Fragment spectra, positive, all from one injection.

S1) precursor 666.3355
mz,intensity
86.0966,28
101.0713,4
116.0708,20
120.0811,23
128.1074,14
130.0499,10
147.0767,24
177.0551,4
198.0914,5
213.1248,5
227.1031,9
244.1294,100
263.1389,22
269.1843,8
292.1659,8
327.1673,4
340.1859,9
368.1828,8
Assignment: Fragment formulas: 244.1294 C10H18N3O4+, 147.0767 C5H11N2O3+, 120.0811 C8H10N+, 86.0966 C5H12N+. Tentative composition C31H48N5O11+. Retention time: 2.7 min.

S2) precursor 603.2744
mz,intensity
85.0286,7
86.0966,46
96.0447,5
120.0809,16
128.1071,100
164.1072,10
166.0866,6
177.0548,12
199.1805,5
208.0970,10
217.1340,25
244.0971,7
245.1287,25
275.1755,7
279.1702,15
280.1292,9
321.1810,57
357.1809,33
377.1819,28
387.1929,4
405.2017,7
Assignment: Losses from the precursor: C12H20O10 to 279.1702. By mass alone: 120.0809 C8H10N+, 86.0966 C5H12N+, 85.0286 C4H5O2+. No confident formula. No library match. Retention time: 2.7 min.

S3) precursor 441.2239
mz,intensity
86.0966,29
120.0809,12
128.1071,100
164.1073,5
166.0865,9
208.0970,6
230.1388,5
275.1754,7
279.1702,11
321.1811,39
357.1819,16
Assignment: Losses from the precursor: C6H10O5 to 279.1702. Peaks explained: 357.1819 C20H25N2O4+, 321.1811 C17H25N2O4+, 279.1702 C15H23N2O3+, 128.1071 C7H14NO+, 120.0809 C8H10N+, 86.0966 C5H12N+. Likely formula C21H32N2O8 ([M+H]+, ion C21H33N2O8+). Class: Carboxylic acids and derivatives. Retention time: 2.7 min.
Structure candidates for C21H32N2O8 [M+H]+, most likely first: CC(C)CC(NC1OC(CO)C(O)C(O)C1O)C(=O)NC(Cc1ccccc1)C(=O)O (in silico): 0.11; something else: 0.89

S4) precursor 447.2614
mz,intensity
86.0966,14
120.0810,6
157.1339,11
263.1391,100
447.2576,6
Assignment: Likely formula C23H34N4O5 ([M+H]+, ion C23H35N4O5+). A better scan would help confirm this. Retention time: 2.8 min.

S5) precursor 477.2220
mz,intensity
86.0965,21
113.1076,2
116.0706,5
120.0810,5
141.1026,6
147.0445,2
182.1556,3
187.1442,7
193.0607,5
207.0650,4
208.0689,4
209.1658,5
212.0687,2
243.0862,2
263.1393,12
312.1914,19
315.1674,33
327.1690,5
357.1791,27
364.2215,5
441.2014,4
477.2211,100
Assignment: Losses from the precursor: 2 H2O to 441.2014. By mass alone: 141.1026 C7H13N2O+, 116.0706 C5H10NO2+, 86.0965 C5H12N+. No confident formula. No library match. Retention time: 2.8 min.

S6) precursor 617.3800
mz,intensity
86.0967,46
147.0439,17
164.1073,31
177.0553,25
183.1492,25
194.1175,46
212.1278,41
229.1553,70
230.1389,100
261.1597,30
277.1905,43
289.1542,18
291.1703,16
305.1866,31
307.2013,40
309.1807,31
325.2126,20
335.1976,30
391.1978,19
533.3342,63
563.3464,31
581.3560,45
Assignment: Losses from the precursor: 3 H2O to 563.3464. By mass alone: 86.0967 C5H12N+. Formula candidates: C34H53N2O8+, score 0.34. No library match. Retention time: 2.8 min.

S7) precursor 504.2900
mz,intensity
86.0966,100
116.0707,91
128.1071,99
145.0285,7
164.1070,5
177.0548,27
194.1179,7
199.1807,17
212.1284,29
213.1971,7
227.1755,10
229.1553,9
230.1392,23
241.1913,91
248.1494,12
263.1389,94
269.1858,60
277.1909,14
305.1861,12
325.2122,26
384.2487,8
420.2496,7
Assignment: Fragment formulas: 263.1389 C14H19N2O3+, 241.1913 C13H25N2O2+, 128.1071 C7H14NO+, 86.0966 C5H12N+. Likely formula C23H41N3O9 ([M+H]+, ion C23H42N3O9+). Retention time: 2.8 min.

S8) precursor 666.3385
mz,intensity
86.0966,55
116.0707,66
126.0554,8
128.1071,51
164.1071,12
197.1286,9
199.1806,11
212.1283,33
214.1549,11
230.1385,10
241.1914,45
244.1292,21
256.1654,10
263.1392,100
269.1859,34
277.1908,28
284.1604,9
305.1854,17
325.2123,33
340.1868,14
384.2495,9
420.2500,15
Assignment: Tentative composition C31H48N5O11+. A better scan would help confirm this. Retention time: 2.8 min.

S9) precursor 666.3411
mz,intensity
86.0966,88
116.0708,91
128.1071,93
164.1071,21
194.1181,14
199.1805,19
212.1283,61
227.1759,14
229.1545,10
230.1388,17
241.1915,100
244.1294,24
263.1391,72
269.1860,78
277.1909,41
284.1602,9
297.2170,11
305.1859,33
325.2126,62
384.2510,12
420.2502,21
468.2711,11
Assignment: By mass alone: 116.0708 C5H10NO2+, 86.0966 C5H12N+. No confident formula. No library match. Retention time: 2.8 min.

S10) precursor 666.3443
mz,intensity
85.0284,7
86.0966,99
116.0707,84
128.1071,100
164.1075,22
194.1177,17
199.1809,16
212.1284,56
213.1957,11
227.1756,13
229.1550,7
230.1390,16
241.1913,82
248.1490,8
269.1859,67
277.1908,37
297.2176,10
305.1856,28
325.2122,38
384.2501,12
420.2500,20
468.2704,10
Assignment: By mass alone: 164.1075 C10H14NO+, 116.0707 C5H10NO2+, 86.0966 C5H12N+. No confident formula. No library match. Retention time: 2.8 min.

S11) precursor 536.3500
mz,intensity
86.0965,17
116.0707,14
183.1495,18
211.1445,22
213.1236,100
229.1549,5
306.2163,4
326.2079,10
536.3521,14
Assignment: By mass alone: 116.0707 C5H10NO2+, 86.0965 C5H12N+. No confident formula. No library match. Retention time: 2.9 min.

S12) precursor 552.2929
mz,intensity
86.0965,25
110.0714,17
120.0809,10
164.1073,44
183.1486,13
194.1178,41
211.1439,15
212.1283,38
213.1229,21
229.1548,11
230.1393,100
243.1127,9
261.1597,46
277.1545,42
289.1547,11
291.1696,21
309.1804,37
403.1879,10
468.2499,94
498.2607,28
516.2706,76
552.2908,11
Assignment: Losses from the precursor: 2 H2O to 516.2706, 3 H2O to 498.2607. Fragment formulas: 516.2706 C27H38N3O7+, 468.2499 C26H34N3O5+, 261.1597 C15H21N2O2+, 230.1393 C11H20NO4+. Tentative composition C27H42N3O9+. Retention time: 2.9 min.

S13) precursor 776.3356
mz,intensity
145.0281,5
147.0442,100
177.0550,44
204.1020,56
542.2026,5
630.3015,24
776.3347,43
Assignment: Likely formula C41H49N3O12 ([M+H]+, ion C41H50N3O12+). A better scan would help confirm this. Retention time: 2.9 min.

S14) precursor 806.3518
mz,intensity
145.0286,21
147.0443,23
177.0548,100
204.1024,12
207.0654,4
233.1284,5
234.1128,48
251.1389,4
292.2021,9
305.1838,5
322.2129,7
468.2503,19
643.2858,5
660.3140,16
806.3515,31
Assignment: Likely formula C42H51N3O13 ([M+H]+, ion C42H52N3O13+). A better scan would help confirm this. Retention time: 2.9 min.

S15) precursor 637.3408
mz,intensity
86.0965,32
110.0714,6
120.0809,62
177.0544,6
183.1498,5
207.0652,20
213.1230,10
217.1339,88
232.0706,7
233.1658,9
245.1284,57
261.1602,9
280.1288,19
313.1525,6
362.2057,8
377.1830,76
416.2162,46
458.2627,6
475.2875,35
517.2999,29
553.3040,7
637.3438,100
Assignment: Losses from the precursor: C6H10O5 to 475.2875. By mass alone: 120.0809 C8H10N+, 86.0965 C5H12N+. No confident formula. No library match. Retention time: 2.9 min.

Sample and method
Organism or sample type: Zea mays, Bacillus subtilis
Acquired on: Q-Exactive
Preparation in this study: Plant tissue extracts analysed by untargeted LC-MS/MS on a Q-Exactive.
Run details: material: seed; time: time point T3
Title: Corn Time Laps II
Accession: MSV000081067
